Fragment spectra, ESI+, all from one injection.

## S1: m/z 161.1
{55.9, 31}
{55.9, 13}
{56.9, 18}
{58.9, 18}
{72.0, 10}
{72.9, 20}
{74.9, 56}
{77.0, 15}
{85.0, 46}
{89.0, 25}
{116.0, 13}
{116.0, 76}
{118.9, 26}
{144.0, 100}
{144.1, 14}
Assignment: Likely inorganic or metal-containing ion. A better scan would help confirm this. Confidence 0.78. Retention time: 412 s.

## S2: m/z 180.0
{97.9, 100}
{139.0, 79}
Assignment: Likely inorganic or metal-containing ion. A better scan would help confirm this. Confidence 0.78. Retention time: 418 s.

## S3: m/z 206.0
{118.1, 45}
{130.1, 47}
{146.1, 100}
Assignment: Likely inorganic or metal-containing ion. A better scan would help confirm this. Confidence 0.78. Retention time: 414 s.

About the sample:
Instrument: ABI Sciex 5600 TripleTOF
Study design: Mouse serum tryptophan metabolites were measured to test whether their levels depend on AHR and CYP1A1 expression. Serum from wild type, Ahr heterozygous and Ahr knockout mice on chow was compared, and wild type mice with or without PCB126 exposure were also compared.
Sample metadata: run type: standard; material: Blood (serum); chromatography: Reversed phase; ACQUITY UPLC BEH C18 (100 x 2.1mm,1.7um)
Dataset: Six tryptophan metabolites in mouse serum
